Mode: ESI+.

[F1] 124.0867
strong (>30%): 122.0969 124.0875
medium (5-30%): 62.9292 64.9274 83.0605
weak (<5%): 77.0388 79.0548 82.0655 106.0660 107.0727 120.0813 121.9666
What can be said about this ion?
Best ion formula, uncertain: C6H10N3+. tR 24.8 min.

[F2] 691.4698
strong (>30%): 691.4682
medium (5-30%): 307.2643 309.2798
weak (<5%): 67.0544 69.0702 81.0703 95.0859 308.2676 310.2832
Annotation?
Fragments with one fitting formula: 95.0859 C7H11+, 81.0703 C6H9+, 69.0702 C5H9+, 67.0544 C5H7+. tR 24.8 min.

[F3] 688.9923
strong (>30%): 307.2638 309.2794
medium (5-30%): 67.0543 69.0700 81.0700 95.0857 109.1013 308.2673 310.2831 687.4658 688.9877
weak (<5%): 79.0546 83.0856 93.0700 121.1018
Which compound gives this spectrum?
Fragments with one fitting formula: 109.1013 C8H13+, 95.0857 C7H11+, 81.0700 C6H9+, 69.0700 C5H9+, 67.0543 C5H7+. tR 24.8 min.

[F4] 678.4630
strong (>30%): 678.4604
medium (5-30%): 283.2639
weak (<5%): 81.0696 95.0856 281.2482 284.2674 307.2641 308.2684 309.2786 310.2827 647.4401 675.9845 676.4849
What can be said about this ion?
Fragments with one fitting formula: 95.0856 C7H11+, 81.0696 C6H9+. tR 24.8 min.

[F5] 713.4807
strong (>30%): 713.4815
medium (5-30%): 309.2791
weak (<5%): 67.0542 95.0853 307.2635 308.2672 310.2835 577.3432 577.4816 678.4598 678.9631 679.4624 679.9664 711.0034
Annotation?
Fragments with one fitting formula: 95.0853 C7H11+, 67.0542 C5H7+. tR 24.8 min.

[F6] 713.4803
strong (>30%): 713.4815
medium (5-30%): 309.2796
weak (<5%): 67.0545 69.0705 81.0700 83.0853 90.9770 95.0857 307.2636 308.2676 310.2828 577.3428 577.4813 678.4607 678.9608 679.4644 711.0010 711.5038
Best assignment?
Fragments with one fitting formula: 95.0857 C7H11+, 83.0853 C6H11+, 81.0700 C6H9+, 69.0705 C5H9+, 67.0545 C5H7+. tR 24.8 min.

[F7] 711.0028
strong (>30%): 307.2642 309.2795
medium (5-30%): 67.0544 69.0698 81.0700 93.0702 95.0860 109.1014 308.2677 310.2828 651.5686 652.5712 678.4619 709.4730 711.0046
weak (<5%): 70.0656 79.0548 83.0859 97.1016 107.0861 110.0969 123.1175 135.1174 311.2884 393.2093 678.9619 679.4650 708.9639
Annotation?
Fragments with one fitting formula: 109.1014 C8H13+, 95.0860 C7H11+, 93.0702 C7H9+, 81.0700 C6H9+, 69.0698 C5H9+, 67.0544 C5H7+. tR 24.8 min.

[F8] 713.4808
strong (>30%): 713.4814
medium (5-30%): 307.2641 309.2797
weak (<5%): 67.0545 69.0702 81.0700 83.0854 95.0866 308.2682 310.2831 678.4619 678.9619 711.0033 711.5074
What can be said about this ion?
Fragments with one fitting formula: 95.0866 C7H11+, 83.0854 C6H11+, 81.0700 C6H9+, 69.0702 C5H9+, 67.0545 C5H7+. tR 24.9 min.

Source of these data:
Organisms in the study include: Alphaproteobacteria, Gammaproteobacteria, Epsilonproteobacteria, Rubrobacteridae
Instrument: maXis
Method: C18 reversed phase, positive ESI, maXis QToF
Material: bacterial cells
Extract: acetone extract of biomass
Data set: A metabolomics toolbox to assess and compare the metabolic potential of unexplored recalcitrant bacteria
